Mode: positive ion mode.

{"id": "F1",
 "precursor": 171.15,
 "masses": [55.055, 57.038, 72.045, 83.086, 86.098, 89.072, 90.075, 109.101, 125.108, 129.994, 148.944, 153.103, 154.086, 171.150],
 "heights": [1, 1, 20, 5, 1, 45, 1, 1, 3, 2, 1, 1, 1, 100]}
Fragments with one fitting formula: 125.108 C7H13N2+, 89.072 C3H9N2O+, 83.086 C6H11+, 72.045 C3H6NO+. No formula scored well. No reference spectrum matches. Eluted at 540 s.

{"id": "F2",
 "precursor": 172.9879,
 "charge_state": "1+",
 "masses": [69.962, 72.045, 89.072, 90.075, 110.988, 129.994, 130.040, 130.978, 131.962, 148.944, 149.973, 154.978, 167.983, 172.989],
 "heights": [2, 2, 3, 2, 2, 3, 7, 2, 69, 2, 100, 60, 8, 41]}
Reads as inorganic or metal-containing ion. Eluted at 539 s.

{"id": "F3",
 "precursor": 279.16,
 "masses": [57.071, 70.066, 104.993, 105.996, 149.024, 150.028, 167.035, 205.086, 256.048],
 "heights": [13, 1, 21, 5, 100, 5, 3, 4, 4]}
No formula scored well. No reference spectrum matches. Eluted at 548 s.

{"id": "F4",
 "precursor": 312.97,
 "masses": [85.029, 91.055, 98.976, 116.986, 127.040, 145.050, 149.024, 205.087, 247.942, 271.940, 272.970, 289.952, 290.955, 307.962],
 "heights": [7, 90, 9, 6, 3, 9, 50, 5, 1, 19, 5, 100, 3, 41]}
Fragments with one fitting formula: 91.055 C7H7+, 85.029 C4H5O2+. No formula scored well. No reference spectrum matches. Eluted at 541 s.

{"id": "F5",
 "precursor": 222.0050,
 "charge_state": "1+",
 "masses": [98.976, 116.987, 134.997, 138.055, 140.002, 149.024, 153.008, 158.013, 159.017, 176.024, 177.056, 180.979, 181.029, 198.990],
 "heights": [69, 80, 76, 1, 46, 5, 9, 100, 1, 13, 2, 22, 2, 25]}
Probably not a sample metabolite as such: calcium adduct ion, CaC6H9NO4Na+. Eluted at 538 s.

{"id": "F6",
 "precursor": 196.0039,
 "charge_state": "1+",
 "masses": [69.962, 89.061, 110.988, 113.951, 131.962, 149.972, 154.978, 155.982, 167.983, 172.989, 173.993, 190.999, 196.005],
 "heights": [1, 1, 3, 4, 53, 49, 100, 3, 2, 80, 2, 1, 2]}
Reads as inorganic or metal-containing ion. Eluted at 547 s.

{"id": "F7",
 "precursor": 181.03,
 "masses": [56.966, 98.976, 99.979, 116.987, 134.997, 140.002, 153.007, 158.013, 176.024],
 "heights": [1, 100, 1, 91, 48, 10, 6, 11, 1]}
Probably not a sample metabolite as such: calcium adduct ion, CaC9H10Na+. Eluted at 552 s.

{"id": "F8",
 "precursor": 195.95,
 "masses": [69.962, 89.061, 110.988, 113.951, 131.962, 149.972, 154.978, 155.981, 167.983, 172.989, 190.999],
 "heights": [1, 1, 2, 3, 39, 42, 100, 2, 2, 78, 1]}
Reads as inorganic or metal-containing ion. Eluted at 546 s.

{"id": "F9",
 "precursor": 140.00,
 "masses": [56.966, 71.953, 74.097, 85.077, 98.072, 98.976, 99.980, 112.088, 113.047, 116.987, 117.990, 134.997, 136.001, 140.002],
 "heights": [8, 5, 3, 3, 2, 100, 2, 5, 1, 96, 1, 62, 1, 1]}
Reads as inorganic or metal-containing ion. Eluted at 563 s.

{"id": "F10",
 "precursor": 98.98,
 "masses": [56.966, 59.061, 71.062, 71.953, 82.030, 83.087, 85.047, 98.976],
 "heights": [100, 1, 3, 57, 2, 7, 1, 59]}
Reads as inorganic or metal-containing ion. Eluted at 549 s.

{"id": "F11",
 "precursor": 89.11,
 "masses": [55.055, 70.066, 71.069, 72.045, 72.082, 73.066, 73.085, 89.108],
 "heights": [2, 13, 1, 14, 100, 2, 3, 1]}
Fragments with one fitting formula: 72.082 C4H10N+. No formula scored well. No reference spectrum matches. Eluted at 543 s.

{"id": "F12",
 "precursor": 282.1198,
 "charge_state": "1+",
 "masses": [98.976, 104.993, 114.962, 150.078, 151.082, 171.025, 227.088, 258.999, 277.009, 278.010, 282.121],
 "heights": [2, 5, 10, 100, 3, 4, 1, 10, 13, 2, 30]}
Fragments with one fitting formula: 150.078 C6H8N5+. No formula scored well. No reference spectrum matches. Eluted at 540 s.

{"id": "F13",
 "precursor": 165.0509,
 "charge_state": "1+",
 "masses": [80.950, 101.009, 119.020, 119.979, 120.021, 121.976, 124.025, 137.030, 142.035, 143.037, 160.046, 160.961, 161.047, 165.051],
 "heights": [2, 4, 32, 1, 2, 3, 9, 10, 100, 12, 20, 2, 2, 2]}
Probably not a sample metabolite as such: magnesium adduct ion, MgC6H9N2O2+. Eluted at 551 s.

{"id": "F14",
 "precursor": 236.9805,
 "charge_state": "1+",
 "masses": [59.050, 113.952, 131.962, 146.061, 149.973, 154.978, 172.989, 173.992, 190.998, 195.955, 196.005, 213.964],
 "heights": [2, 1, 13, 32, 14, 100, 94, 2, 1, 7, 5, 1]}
Reads as inorganic or metal-containing ion. Eluted at 557 s.

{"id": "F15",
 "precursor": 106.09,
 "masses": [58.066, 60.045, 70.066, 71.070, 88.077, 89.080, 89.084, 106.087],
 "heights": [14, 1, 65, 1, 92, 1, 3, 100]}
No formula scored well. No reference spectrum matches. Eluted at 553 s.

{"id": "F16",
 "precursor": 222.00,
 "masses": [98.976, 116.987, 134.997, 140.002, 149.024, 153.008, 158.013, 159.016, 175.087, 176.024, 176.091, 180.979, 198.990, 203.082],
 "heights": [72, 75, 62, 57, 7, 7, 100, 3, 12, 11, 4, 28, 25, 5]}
Reads as metal adduct ion. Eluted at 548 s.

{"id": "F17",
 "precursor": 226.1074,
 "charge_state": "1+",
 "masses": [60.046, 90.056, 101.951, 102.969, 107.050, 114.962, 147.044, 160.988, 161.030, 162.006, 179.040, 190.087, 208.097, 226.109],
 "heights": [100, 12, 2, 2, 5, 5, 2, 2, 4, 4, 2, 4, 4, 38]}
Fragments with one fitting formula: 107.050 C7H7O+, 90.056 C3H8NO2+. No formula scored well. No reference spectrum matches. Eluted at 548 s.

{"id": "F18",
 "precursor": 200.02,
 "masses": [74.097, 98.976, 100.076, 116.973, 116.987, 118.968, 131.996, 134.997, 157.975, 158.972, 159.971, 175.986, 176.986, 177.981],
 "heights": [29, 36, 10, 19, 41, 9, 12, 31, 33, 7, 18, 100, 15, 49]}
No formula scored well. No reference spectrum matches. Eluted at 540 s.

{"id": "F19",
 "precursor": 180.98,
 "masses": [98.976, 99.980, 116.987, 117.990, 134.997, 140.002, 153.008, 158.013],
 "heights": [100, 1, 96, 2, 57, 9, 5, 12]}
Probably not a sample metabolite as such: calcium adduct ion, CaC4H3N3O3+. Eluted at 546 s.

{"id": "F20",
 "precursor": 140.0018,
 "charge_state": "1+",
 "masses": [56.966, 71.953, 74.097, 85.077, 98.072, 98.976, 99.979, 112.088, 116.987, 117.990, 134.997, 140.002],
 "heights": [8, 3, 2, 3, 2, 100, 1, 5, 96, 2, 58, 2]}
Reads as inorganic or metal-containing ion. Eluted at 553 s.

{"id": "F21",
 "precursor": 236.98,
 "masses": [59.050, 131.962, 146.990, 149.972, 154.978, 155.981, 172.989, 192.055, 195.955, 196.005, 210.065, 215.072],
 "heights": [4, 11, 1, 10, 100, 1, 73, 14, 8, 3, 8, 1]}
Reads as inorganic or metal-containing ion. Eluted at 536 s.

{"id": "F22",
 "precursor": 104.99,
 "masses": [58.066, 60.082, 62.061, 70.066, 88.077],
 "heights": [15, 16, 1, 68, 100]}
No formula scored well. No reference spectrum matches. Eluted at 546 s.

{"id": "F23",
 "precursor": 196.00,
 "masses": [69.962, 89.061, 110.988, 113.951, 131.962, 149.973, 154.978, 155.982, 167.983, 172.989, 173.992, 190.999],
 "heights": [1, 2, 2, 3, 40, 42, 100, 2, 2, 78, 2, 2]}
Reads as inorganic or metal-containing ion. Eluted at 557 s.

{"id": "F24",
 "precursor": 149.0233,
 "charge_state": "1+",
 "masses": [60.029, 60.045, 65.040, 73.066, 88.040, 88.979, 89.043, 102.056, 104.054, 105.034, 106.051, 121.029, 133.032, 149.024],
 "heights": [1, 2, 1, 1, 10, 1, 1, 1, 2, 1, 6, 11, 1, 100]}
Fragments with one fitting formula: 102.056 C4H8NO2+, 88.040 C3H6NO2+, 60.045 C2H6NO+. No formula scored well. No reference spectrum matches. Eluted at 535 s.

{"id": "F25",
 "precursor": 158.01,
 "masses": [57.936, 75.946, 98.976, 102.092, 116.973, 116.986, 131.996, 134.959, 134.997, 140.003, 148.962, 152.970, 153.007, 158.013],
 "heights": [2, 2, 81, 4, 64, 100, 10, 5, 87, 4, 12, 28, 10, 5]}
Reads as inorganic or metal-containing ion. Eluted at 546 s.

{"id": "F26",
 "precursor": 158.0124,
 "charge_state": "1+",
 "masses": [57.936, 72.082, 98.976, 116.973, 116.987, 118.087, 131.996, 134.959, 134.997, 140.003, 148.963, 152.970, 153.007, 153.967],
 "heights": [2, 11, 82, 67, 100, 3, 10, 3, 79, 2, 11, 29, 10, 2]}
Reads as inorganic or metal-containing ion. Eluted at 536 s.

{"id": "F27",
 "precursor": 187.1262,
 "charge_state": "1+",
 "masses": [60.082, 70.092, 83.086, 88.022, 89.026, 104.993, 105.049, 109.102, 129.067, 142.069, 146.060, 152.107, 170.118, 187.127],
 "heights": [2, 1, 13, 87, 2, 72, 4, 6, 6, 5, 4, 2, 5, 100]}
Fragments with one fitting formula: 109.102 C8H13+, 83.086 C6H11+. No formula scored well. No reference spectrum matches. Eluted at 544 s.

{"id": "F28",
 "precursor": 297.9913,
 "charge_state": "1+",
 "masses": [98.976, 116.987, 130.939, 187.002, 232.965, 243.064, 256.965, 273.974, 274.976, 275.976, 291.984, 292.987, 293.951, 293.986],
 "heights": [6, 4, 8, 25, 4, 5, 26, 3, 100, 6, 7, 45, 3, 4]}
Reads as inorganic or metal-containing ion. Eluted at 547 s.

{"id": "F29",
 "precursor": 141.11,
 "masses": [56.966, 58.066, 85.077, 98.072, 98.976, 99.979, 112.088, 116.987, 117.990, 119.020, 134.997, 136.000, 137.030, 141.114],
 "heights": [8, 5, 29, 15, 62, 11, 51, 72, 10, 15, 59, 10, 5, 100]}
No formula scored well. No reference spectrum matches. Eluted at 541 s.

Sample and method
Organism or sample type: Avena barbata
Mass spectrometer: Q Exactive
Study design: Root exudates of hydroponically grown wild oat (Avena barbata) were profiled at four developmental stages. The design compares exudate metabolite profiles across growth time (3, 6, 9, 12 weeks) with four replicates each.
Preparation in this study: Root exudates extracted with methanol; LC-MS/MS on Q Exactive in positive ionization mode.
Sample: method: positive mode, MS/MS, Q Exactive; extract: methanol; setting: hydroponic culture; material: root exudate; time: 9 weeks
Study: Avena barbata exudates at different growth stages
